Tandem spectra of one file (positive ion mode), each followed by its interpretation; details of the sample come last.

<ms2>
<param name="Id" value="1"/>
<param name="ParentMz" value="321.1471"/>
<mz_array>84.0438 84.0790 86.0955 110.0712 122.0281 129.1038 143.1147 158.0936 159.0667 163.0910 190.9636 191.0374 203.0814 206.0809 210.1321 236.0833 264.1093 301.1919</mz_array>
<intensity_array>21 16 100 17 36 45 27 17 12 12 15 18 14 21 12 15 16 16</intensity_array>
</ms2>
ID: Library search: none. No confident formula. Fragments with one fitting formula: 159.0667 C8H7N4+, 110.0712 C5H8N3+, 84.0438 C4H6NO+. Retention time: 1.2 min.

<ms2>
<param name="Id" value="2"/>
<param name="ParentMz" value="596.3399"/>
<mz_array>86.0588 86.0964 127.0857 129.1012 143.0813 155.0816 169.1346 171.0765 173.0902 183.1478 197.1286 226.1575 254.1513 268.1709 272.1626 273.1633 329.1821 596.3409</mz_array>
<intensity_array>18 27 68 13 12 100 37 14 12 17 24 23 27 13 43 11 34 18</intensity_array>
<ion>"" "C5H12N+" "C6H11N2O+" "" "C6H11N2O2+" "C7H11N2O2+" "" "C7H11N2O3+" "" "" "C10H17N2O2+" "" "" "" "C15H20N4O+•" "" "C14H25N4O5+" "precursor"</ion>
</ms2>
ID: Tentative composition C27H46N7O8+. (p = 0.59). Retention time: 2.5 min.

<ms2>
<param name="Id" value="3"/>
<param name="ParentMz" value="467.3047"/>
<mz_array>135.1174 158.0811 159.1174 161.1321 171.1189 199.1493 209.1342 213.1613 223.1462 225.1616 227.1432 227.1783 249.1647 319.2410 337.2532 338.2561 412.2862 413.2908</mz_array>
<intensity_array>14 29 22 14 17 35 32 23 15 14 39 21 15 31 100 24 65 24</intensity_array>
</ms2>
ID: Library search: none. No confident formula. Fragments with one fitting formula: 161.1321 C12H17+, 158.0811 C7H12NO3+. Retention time: 4.3 min.

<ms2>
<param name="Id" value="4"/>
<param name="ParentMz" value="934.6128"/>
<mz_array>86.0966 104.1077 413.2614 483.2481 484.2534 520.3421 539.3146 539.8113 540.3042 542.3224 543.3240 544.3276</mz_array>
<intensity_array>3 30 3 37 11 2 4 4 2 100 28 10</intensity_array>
<ion>"" "C5H14NO+" "" "C23H41NaO7P+" "" "" "" "" "" "" "" ""</ion>
</ms2>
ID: Tentative composition C50H90NNaO11P+. This ion alone may not settle the call. (p = 0.57). Retention time: 6.0 min.

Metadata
Source given for the study: multiple bacteria species
MS platform: maXis
Medium: fecal culture medium with bile salts
Extract: methanol
Material: bacterial culture
Method: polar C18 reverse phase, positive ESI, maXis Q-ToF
Strain: Clostridium sp. KLE 1755
Time: 72 h anaerobic incubation
Title: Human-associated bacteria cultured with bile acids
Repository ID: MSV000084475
